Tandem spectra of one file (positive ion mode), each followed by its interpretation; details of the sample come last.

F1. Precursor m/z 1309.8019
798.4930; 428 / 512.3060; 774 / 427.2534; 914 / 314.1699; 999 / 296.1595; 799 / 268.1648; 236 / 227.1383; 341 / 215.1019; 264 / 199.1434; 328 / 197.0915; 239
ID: No annotation. tR 440 s.

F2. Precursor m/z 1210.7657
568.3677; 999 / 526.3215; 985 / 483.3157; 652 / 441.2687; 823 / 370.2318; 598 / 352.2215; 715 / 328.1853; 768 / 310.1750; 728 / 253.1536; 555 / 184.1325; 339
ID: No annotation. tR 443 s.

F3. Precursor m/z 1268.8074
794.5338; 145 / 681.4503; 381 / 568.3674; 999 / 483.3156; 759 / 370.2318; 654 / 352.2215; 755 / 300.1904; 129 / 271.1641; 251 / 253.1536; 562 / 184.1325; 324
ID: Unknown. tR 443 s.

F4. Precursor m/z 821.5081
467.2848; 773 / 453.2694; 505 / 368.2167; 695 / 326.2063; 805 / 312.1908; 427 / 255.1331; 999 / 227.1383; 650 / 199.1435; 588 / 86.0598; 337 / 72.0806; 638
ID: Fragments with one fitting formula: 86.0598 C4H8NO+, 72.0806 C4H10N+. tR 444 s.

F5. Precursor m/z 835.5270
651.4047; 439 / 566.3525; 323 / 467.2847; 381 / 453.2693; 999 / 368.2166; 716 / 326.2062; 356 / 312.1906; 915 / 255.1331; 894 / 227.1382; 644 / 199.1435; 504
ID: Unassigned. tR 445 s.

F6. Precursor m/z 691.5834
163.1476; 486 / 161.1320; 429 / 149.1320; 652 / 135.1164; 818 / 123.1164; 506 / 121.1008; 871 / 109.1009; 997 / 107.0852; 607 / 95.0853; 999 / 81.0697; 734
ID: Fragments with one fitting formula: 135.1164 C10H15+, 109.1009 C8H13+, 95.0853 C7H11+. tR 446 s.

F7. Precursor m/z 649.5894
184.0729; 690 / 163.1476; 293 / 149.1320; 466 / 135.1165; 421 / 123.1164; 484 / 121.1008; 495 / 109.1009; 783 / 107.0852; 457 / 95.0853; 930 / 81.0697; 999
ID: Fragments with one fitting formula: 109.1009 C8H13+, 95.0853 C7H11+, 81.0697 C6H9+. tR 446 s.

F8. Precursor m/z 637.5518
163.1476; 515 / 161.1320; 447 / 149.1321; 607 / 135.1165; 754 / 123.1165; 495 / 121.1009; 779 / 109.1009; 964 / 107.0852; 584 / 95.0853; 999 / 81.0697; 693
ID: Fragments with one fitting formula: 135.1165 C10H15+, 109.1009 C8H13+, 95.0853 C7H11+. tR 446 s.

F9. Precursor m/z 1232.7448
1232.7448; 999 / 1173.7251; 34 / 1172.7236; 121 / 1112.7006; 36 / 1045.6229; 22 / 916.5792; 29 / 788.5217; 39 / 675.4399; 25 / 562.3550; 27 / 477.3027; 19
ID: Losses from the precursor: C2H4O2 to 1172.7236. tR 447 s.

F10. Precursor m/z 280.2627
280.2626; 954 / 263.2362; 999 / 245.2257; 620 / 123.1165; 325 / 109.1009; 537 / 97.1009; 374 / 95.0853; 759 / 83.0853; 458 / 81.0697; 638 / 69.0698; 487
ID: Main product ions: 263.2362 C18H31O+, 95.0853 C7H11+, 81.0697 C6H9+. A weak lead: FA 18:2 amide, C18H33NO, [M+H]+. tR 448 s.

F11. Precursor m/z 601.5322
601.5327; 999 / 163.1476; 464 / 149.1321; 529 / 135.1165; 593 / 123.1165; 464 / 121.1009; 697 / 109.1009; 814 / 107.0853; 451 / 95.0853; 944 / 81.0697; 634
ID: Ranked ion formulas (unconfirmed): C43H69O+ (100% of fragment height). Top candidate: [M+H]+ of C43H68O. Assuming C43H69O+: fragments: 109.1009 C8H13+, 95.0853 C7H11+. tR 448 s.

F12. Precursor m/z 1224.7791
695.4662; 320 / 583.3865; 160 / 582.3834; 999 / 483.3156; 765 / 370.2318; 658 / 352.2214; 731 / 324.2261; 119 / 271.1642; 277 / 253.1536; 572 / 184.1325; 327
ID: Not annotated. tR 449 s.

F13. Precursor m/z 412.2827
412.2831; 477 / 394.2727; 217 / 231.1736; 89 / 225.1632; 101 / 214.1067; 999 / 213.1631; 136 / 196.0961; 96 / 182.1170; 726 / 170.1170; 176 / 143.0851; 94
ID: Fragment formulas: 394.2727 C26H36NO2+, 213.1631 C16H21+, 182.1170 C10H16NO2+, 170.1170 C9H16NO2+. The ion is C26H38NO3+. tR 450 s.

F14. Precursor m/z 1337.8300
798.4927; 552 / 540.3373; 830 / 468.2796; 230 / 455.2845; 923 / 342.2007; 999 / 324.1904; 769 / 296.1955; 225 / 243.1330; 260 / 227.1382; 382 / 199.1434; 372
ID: Unknown. tR 451 s.

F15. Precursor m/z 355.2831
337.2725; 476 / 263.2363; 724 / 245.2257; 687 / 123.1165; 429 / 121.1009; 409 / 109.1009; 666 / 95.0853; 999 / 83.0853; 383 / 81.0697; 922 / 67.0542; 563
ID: Peaks explained: 263.2363 C18H31O+, 245.2257 C18H29+, 109.1009 C8H13+, 95.0853 C7H11+, 81.0697 C6H9+, 67.0542 C5H7+. Ion C21H39O4+, likely [M+H]+ of C21H38O4; structure open. tR 452 s.

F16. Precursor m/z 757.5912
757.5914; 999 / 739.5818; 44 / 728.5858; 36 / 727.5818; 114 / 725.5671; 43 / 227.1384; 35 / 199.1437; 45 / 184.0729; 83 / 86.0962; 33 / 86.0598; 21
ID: Losses from the precursor: H2O to 739.5818, CH2O to 727.5818, CH4O to 725.5671. Fragments with one fitting formula: 86.0962 C5H12N+, 86.0598 C4H8NO+. tR 452 s.

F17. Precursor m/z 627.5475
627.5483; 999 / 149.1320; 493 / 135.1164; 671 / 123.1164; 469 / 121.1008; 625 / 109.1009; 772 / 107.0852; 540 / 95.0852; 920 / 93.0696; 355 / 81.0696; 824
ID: Ranked ion formulas (unconfirmed): C45H71O+ (100% of fragment height); C38H76O4P+ (100% of fragment height). Assuming C45H71O+: peaks explained: 109.1009 C8H13+, 95.0852 C7H11+, 81.0696 C6H9+. tR 452 s.

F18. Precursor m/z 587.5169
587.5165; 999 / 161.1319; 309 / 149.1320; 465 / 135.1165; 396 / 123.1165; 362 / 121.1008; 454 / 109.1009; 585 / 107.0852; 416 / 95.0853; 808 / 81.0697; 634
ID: Ranked ion formulas (unconfirmed): C42H67O+ (100% of fragment height). Top candidate: [M+H]+ of C42H66O. Fragments with one fitting formula: 109.1009 C8H13+, 95.0853 C7H11+, 81.0697 C6H9+. tR 453 s.

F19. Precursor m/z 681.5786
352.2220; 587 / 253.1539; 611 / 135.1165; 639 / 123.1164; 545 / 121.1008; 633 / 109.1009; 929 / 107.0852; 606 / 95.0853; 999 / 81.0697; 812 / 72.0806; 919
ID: Fragments with one fitting formula: 109.1009 C8H13+, 95.0853 C7H11+, 72.0806 C4H10N+. tR 453 s.

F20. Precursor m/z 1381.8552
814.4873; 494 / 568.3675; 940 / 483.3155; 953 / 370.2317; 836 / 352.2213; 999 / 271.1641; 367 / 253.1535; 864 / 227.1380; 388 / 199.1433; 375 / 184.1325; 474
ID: Unknown. tR 453 s.

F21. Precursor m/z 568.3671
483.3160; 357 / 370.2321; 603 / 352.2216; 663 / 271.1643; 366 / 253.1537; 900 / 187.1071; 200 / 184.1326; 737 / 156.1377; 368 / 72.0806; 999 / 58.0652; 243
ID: Fragments with one fitting formula: 156.1377 C9H18NO+, 72.0806 C4H10N+, 58.0652 C3H8N+. tR 454 s.

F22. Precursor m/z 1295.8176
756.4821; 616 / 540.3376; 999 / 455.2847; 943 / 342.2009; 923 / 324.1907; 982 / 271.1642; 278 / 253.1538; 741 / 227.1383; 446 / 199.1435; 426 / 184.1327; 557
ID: Not annotated. tR 454 s.

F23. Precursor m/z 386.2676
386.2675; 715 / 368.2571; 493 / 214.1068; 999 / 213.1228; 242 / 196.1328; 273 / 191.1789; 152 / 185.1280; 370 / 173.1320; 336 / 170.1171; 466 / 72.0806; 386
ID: Main product ions: 368.2571 C24H34NO2+, 170.1171 C9H16NO2+, 72.0806 C4H10N+. Ion C24H36NO3+, likely [M+H]+ of C24H35NO3; structure open. tR 455 s.

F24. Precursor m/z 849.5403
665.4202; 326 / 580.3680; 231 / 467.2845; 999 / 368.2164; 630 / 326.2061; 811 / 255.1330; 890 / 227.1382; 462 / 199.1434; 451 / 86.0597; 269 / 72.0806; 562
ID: Fragments with one fitting formula: 86.0597 C4H8NO+, 72.0806 C4H10N+. tR 455 s.

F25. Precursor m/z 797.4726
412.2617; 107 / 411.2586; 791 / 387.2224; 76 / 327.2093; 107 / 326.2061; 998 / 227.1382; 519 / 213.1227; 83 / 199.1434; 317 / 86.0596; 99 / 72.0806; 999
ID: Fragments with one fitting formula: 86.0596 C4H8NO+, 72.0806 C4H10N+. tR 455 s.

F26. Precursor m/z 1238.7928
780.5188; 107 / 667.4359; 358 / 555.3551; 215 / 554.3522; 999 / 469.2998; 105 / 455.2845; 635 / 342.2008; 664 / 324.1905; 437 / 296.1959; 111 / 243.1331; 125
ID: No annotation. tR 458 s.

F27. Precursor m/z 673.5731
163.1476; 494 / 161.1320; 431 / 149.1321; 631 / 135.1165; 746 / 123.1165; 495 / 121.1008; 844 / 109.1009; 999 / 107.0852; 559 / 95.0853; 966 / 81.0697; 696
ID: Ranked ion formulas (unconfirmed): C43H77O5+ (100% of fragment height). Top candidate: [M+H]+ of C43H76O5. Assuming C43H77O5+: peaks explained: 109.1009 C8H13+, 95.0853 C7H11+. tR 458 s.

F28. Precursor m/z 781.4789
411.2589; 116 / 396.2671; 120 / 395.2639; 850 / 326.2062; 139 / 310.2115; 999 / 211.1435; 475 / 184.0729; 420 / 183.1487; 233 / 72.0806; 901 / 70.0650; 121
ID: Fragments with one fitting formula: 72.0806 C4H10N+, 70.0650 C4H8N+. tR 458 s.

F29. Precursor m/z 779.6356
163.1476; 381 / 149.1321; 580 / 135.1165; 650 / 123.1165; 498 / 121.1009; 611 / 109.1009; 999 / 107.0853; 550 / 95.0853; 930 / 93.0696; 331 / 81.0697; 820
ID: Fragments with one fitting formula: 109.1009 C8H13+, 95.0853 C7H11+, 81.0697 C6H9+. tR 462 s.

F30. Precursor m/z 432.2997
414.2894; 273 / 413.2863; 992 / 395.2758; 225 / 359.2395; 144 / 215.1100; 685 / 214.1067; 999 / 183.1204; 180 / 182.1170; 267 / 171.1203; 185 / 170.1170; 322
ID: Fragments with one fitting formula: 170.1170 C9H16NO2+. tR 462 s.

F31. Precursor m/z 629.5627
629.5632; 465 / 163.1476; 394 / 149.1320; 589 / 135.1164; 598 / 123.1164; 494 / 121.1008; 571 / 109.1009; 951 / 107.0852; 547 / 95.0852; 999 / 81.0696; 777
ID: Ranked ion formulas (unconfirmed): C45H73O+ (100% of fragment height). Top candidate: [M+H]+ of C45H72O. Assuming C45H73O+: fragments: 109.1009 C8H13+, 95.0852 C7H11+, 81.0696 C6H9+. tR 463 s.

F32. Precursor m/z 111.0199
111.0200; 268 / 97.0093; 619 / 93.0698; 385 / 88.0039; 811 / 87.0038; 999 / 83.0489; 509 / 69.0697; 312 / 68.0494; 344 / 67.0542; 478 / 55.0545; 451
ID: Not annotated. tR 463 s.

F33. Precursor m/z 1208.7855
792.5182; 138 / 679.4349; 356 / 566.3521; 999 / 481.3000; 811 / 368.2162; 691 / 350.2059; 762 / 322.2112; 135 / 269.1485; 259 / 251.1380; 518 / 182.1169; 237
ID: No confident match or formula. tR 463 s.

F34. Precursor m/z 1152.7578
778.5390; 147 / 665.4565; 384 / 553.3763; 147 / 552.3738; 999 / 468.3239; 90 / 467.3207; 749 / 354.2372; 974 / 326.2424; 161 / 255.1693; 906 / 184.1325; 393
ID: No confident match or formula. tR 464 s.

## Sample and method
Organism: Alternaria
Acquired on: Q Exactive
Time: 3 weeks
Material: fungal culture extract
Method: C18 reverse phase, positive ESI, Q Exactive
Extract: ethyl acetate
Project: Chemical and Genetic Fungal Diversity
Repository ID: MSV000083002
